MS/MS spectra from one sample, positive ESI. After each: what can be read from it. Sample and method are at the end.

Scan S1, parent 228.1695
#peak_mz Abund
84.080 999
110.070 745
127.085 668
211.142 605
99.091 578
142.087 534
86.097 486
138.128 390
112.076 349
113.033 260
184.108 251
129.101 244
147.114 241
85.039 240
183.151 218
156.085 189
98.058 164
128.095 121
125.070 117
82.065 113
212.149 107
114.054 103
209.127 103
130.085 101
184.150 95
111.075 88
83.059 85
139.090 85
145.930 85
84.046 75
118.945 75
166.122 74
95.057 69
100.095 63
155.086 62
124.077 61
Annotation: Likely formula C11H21N3O2 ([M+H]+, ion C11H22N3O2+). A better scan would help confirm this. Estimated probability 0.73. It comes off at 57 s.
Assigned peaks: 82.065 C5H8N+ (C6H14N2O2 lost) | 84.080 C5H10N+ (C6H12N2O2 lost) | 85.039 C3H5N2O+ (C8H17NO lost) | 86.097 C5H12N+ (C6H10N2O2 lost) | 99.091 C5H11N2+ (C6H11NO2 lost) | 112.076 C6H10NO+ (C5H12N2O lost) | 114.054 C5H8NO2+ (C6H14N2 lost) | 125.070 C6H9N2O+ (C5H13NO lost) | 130.085 C6H12NO2+ (C5H10N2 lost) | 138.128 C9H16N+ (C2H6N2O2 lost) | 142.087 C7H12NO2+ (C4H10N2 lost) | 147.114 C6H15N2O2+ (C5H7N lost) | 166.122 C10H16NO+ (CH6N2O lost) | 184.108 C8H14N3O2+ (C3H8 lost)

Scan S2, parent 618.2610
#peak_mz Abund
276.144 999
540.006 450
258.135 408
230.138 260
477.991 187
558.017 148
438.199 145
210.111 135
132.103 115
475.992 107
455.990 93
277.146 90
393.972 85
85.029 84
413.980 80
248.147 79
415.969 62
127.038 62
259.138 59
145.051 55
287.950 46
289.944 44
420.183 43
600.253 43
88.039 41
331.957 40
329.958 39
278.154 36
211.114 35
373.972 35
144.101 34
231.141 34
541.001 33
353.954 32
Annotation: Neutral losses: C6H12O6 to 438.199. Small ions: 132.103 C6H14NO2+. It comes off at 58 s.

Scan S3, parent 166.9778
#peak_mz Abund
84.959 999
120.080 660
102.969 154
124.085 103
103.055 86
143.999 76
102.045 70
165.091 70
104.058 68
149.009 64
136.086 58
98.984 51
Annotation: Unknown. It comes off at 254 s.

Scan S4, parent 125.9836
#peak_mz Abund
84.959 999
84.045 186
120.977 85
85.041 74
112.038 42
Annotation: Reads as inorganic or metal-containing ion. Estimated probability 0.80. It comes off at 282 s.

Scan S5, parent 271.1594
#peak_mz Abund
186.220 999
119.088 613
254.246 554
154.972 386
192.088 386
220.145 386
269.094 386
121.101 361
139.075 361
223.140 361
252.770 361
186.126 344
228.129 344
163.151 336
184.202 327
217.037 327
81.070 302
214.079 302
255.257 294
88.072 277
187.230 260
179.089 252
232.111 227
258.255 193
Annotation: Unassigned. It comes off at 360 s.

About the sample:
Organism or sample type: Gardnerella vaginalis
MS platform: maXis
Sample: strain: Gardnerella vaginalis JCP7275; extract: methanol; time: 72 h anaerobic incubation; medium: reinforced clostridial medium with bile salts; method: polar C18 reverse phase, positive ESI, maXis Q-ToF; material: bacterial culture
Title: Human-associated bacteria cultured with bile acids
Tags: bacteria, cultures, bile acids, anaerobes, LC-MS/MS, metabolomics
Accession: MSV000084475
